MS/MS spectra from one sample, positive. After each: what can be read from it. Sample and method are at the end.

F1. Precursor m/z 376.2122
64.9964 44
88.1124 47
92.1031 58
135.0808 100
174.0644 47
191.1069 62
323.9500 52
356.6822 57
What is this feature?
Best ion formula, uncertain: C21H30NO5+. Much of the strong signal is not assigned to this ion. The spectrum may be mixed. Observed at 6 s. Collision energy 30.

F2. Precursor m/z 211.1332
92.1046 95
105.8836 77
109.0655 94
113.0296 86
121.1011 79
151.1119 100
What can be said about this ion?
Ion formula C12H19O3+; adduct and structure open. This scan alone may not settle the call. The spectrum may be mixed. Observed at 7 s. Collision energy 30.
Assigned peaks: 151.1119 C10H15O+ loss of C2H4O2 | 121.1011 C9H13+ loss of C3H6O3 | 109.0655 C7H9O+
Chance of each structure for C12H18O3 [M+H]+: 0.31 Jasmonic acid, CCC=CCC1C(=O)CCC1CC(=O)O | 0.69 other

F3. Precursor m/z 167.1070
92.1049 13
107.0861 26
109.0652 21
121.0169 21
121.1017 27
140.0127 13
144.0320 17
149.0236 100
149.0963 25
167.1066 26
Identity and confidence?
Ion formula C10H15O2+; adduct and structure open. The spectrum may be mixed. Observed at 7 s. Collision energy 30.

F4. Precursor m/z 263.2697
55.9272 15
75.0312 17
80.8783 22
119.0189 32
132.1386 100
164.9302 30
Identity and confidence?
Best ion formula, uncertain: C14H35N2O2+. This scan alone may not settle the call. The spectrum may be mixed. Observed at 7 s. Collision energy 30.

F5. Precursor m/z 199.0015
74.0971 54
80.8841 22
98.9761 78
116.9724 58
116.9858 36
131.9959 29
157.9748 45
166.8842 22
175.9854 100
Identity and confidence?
Likely inorganic or metal-containing ion. The spectrum may be mixed. Observed at 8 s. Collision energy 30.

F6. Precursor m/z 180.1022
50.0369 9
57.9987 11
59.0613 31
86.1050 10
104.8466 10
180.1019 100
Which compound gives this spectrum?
Best ion formula, uncertain: C10H14NO2+. The spectrum may be mixed. Observed at 8 s. Collision energy 30.

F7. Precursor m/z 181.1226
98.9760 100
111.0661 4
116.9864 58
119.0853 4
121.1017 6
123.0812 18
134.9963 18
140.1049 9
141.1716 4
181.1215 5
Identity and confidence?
Ion formula C11H17O2+; adduct and structure open. This ion alone may not settle the call. Much of the strong signal is not assigned to this ion. The spectrum may be mixed. Observed at 8 s. Collision energy 30.

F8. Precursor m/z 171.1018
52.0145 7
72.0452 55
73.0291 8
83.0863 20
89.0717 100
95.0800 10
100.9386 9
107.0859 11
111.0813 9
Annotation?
Ion formula C9H15O3+; adduct and structure open. This scan alone may not settle the call. The spectrum may be mixed. Observed at 8 s. Collision energy 30.

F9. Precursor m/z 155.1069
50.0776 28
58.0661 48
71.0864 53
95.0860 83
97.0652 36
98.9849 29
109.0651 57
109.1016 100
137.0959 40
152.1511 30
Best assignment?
Likely formula C9H14O2 ([M+H]+, ion C9H15O2+). The spectrum may be mixed. Observed at 9 s. Collision energy 30.
Assigned peaks: 109.1016 C8H13+ loss of CH2O2 | 109.0651 C7H9O+ loss of C2H6O | 97.0652 C6H9O+ loss of C3H6O | 95.0860 C7H11+ loss of C2H4O2 | 71.0864 C5H11+ loss of C4H4O2
Chance of each structure for C9H14O2 [M+H]+: 0.24 but-2-enyl 3-methylbut-2-enoate, CC=CCOC(=O)C=C(C)C | 0.05 prop-2-ynyl 3-methylpentanoate, C#CCOC(=O)CC(C)CC | 0.71 other

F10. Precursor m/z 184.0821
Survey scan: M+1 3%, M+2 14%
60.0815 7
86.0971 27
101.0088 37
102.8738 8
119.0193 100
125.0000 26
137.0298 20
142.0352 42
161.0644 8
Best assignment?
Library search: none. No formula scored well. Neutral losses: C3H6 to 142.0352. Observed at 11 s. Collision energy 30.

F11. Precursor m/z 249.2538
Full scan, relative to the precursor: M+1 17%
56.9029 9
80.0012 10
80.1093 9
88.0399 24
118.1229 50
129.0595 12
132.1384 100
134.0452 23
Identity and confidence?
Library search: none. No formula scored well. Low-mass fragments fit 118.1229 C6H16NO+. Observed at 11 s. Collision energy 30.

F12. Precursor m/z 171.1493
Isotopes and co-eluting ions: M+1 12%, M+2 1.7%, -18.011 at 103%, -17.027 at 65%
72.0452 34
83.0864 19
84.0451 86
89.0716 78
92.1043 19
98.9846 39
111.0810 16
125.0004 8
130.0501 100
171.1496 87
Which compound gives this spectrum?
Best ion formula, uncertain: C9H19N2O+. Observed at 11 s. Collision energy 30.
Assigned peaks: 171.1496 precursor | 111.0810 C7H11O+ loss of C2H8N2 | 89.0716 C3H9N2O+ loss of C6H10 | 84.0451 C4H6NO+ loss of C5H13N | 83.0864 C6H11+ loss of C3H8N2O | 72.0452 C3H6NO+ loss of C6H13N

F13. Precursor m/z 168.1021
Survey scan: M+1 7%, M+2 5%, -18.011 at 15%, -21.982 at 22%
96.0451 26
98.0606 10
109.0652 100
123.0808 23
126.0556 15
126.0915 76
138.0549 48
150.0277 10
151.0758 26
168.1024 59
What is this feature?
Likely formula C9H13NO2 ([M+H]+, ion C9H14NO2+). Observed at 11 s. Collision energy 30.
Assigned peaks: 168.1024 precursor | 151.0758 C9H11O2+ loss of NH3 | 138.0549 C7H8NO2+ loss of C2H6 | 126.0915 C7H12NO+ loss of C2H2O | 126.0556 C6H8NO2+ loss of C3H6 | 123.0808 C8H11O+ loss of CH3NO | 109.0652 C7H9O+ loss of C2H5NO | 98.0606 C5H8NO+ loss of C4H6O | 96.0451 C5H6NO+ loss of C4H8O
Chance of each structure: 0.48 Azaspirodecanedione, O=C1CC2(CCCC2)CC(=O)N1 as [M+H]+ | 0.12 p-Tolyl acetate, CC(=O)Oc1ccc(C)cc1 as [M+NH4]+ | 0.04 o-Tolyl acetate, CC(=O)Oc1ccccc1C as [M+NH4]+ | 0.36 other

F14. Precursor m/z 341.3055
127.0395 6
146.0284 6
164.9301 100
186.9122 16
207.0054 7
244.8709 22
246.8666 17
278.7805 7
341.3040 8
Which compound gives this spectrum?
Best ion formula, uncertain: C21H41O3+. This scan alone may not settle the call. Much of the strong signal is not assigned to this ion. The spectrum may be mixed. Observed at 12 s. Collision energy 30.

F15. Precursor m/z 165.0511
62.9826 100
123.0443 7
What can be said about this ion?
Likely magnesium adduct ion: MgC6H9N2O2+. This scan alone may not settle the call. The spectrum may be mixed. Observed at 12 s. Collision energy 30.

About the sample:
Sample origin: Homo sapiens
Mass spectrometer: Thermo Q Exactive Orbitrap
Method: positive ion mode, C18 reversed phase
Material: melanoma cells
Extract: methanol
Strain: A375
Sample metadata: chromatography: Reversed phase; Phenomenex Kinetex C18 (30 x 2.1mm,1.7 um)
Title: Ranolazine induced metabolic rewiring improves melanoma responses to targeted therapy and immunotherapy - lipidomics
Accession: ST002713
